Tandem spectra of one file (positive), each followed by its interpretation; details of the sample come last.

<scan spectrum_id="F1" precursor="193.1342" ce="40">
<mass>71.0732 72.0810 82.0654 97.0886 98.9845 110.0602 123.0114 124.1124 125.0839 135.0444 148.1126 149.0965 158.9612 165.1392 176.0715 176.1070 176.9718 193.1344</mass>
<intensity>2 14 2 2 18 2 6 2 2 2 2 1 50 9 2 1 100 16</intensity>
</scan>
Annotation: Tentative composition C11H17N2O+. This spectrum alone may not be enough to confirm it. Much of the strong signal is not assigned to this ion. Eluted at 15.4 min.

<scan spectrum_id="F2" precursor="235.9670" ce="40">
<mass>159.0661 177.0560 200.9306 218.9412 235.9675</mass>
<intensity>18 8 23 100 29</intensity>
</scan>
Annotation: Reads as inorganic or metal-containing ion. Eluted at 15.3 min.

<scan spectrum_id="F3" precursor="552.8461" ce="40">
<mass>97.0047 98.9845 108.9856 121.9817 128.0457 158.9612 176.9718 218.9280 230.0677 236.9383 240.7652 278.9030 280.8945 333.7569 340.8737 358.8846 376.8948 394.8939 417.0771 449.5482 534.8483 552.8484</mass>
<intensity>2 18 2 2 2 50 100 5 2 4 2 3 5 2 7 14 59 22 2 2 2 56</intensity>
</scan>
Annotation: Reads as inorganic or metal-containing ion. Eluted at 15.4 min.

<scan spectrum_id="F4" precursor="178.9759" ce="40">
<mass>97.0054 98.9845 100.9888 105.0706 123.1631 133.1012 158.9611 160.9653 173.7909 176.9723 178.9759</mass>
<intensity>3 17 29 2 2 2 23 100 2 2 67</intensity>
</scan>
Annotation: Reads as inorganic or metal-containing ion. Eluted at 15.4 min.

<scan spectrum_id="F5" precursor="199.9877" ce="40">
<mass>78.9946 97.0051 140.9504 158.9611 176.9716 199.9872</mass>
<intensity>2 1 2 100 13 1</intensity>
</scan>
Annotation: Tentative composition C3H8NO5P2+. Eluted at 15.4 min.
Peaks:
- 199.9872 C3H8NO5P2+ (precursor)
- 158.9611 CH5O5P2+ (loss of C2H3N)

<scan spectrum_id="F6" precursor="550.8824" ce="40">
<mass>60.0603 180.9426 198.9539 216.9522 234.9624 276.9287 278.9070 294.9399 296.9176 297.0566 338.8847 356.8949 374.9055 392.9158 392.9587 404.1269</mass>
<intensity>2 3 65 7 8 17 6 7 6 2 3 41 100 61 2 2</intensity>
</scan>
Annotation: Reads as inorganic or metal-containing ion. Eluted at 15.4 min.

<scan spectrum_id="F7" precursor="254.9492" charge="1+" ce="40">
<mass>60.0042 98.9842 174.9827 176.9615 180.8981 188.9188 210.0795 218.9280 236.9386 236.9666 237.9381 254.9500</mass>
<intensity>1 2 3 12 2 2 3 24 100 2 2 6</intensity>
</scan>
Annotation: Reads as inorganic or metal-containing ion. Eluted at 15.3 min.

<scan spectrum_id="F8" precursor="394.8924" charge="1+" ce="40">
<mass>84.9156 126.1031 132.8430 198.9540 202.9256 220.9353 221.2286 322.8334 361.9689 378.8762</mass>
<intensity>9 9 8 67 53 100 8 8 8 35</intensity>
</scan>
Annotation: Reads as inorganic or metal-containing ion. Eluted at 15.3 min.

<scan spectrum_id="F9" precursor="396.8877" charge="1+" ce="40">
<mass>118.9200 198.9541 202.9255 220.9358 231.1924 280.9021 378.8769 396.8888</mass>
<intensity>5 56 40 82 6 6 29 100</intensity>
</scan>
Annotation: Reads as inorganic or metal-containing ion. Eluted at 15.4 min.

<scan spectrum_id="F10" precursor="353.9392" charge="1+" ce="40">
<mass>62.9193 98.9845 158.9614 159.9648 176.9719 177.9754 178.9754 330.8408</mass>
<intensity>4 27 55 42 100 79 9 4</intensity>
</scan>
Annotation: Reads as inorganic or metal-containing ion. Eluted at 15.4 min.

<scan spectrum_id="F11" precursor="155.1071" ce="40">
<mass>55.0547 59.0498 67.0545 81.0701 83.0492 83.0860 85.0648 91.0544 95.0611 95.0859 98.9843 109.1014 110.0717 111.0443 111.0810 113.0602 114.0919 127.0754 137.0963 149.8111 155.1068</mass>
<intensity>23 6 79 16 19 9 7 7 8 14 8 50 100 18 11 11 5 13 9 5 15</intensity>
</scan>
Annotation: Likely formula C9H14O2 ([M+H]+, ion C9H15O2+). Eluted at 15.4 min.
Peaks:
- 155.1068 C9H15O2+ (precursor)
- 137.0963 C9H13O+ (loss of H2O)
- 127.0754 C7H11O2+ (loss of C2H4)
- 113.0602 C6H9O2+ (loss of C3H6)
- 111.0810 C7H11O+ (loss of C2H4O)
- 111.0443 C6H7O2+ (loss of C3H8)
- 109.1014 C8H13+ (loss of CH2O2)
- 95.0859 C7H11+ (loss of C2H4O2)
- 91.0544 C7H7+ (loss of C2H8O2)
- 85.0648 C5H9O+ (loss of C4H6O)
- 83.0860 C6H11+ (loss of C3H4O2)
- 83.0492 C5H7O+ (loss of C4H8O)
- 81.0701 C6H9+ (loss of C3H6O2)
- 67.0545 C5H7+ (loss of C4H8O2)
- 59.0498 C3H7O+ (loss of C6H8O)
- 55.0547 C4H7+ (loss of C5H8O2)
Chance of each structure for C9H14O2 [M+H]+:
- 5-pentyl-3H-furan-2-one, CCCCCC1=CCC(=O)O1 (0.06)
- something else (0.94)

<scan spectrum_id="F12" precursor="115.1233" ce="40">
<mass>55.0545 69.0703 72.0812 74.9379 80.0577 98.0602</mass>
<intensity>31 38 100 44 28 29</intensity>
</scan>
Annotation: Likely formula C6H14N2 ([M+H]+, ion C6H15N2+). The spectrum may be mixed. Eluted at 15.3 min.
Peaks:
- 72.0812 C4H10N+ (loss of C2H5N)
- 69.0703 C5H9+ (loss of CH6N2)
- 55.0545 C4H7+ (loss of C2H8N2)

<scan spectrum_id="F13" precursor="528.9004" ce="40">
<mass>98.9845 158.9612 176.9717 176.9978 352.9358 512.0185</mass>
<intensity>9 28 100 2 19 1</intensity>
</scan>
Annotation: Reads as inorganic or metal-containing ion. Eluted at 15.4 min.

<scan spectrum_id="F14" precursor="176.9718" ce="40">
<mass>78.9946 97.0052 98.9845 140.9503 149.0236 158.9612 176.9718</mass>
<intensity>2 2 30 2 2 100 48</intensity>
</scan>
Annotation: Tentatively Medronic acid, O=P(O)(O)CP(=O)(O)O (CH6O6P2, [M+H]+). Eluted at 15.4 min.
Peaks:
- 176.9718 CH7O6P2+ (precursor)
- 158.9612 CH5O5P2+ (loss of H2O)
Chance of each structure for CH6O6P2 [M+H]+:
- Medronic acid, O=P(O)(O)CP(=O)(O)O (0.54)
- something else (0.46)

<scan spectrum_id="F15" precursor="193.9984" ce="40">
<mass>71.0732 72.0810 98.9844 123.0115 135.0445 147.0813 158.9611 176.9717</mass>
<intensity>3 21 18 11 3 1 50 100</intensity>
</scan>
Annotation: [M+NH4]+ of CH6O6P2, probably Medronic acid, O=P(O)(O)CP(=O)(O)O. Eluted at 15.4 min.
Peaks:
- 176.9717 CH7O6P2+ (loss of NH3)
- 158.9611 CH5O5P2+ (loss of H2O + NH3)
Chance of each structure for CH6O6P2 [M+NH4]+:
- Medronic acid, O=P(O)(O)CP(=O)(O)O (0.80)
- something else (0.20)

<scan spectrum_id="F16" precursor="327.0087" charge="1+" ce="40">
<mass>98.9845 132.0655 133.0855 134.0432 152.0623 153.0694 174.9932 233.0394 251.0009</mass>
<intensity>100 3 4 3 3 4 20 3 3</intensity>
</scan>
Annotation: Tentative composition C9H19Cl3O4P+. Eluted at 15.4 min.
Chance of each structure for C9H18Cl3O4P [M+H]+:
- Tris(1-chloro-2-propyl)phosphate, CC(CCl)OP(=O)(OC(C)CCl)OC(C)CCl (0.30)
- Tris(2-chloropropyl) phosphate, CC(Cl)COP(=O)(OCC(C)Cl)OCC(C)Cl (0.04)
- something else (0.66)

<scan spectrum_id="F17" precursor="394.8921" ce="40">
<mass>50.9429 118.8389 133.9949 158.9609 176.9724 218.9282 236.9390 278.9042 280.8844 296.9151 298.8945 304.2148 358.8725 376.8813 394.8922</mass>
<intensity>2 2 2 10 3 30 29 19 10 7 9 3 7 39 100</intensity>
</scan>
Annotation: Reads as inorganic or metal-containing ion. Eluted at 15.4 min.

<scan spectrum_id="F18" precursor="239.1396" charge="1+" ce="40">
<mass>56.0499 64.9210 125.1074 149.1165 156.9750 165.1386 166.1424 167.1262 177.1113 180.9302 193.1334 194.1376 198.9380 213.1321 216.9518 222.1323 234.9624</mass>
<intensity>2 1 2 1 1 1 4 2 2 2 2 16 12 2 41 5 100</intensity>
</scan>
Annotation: Tentative composition C12H19N2O3+. This spectrum alone may not be enough to confirm it. Much of the strong signal is not assigned to this ion. Eluted at 15.4 min.

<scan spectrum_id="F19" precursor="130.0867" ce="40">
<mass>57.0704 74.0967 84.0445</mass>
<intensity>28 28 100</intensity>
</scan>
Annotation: Likely formula C6H11NO2 ([M+H]+, ion C6H12NO2+). The spectrum may be mixed. Eluted at 15.3 min.
Peaks:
- 84.0445 C4H6NO+ (loss of C2H6O)
- 74.0967 C4H12N+ (loss of C2O2)
- 57.0704 C4H9+ (loss of C2H3NO2)

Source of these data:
Instrument: Thermo Q Exactive HF-X Orbitrap
Preparation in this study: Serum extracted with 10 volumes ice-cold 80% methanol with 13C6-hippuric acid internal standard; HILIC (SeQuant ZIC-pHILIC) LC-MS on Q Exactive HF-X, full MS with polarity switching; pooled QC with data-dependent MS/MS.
Sample metadata: run type: pooled QC; method: positive ion data-dependent MS/MS; material: Blood (serum); chromatography: HILIC; SeQuant ZIC- pHILIC (150 x 2.1mm,5um)
Study: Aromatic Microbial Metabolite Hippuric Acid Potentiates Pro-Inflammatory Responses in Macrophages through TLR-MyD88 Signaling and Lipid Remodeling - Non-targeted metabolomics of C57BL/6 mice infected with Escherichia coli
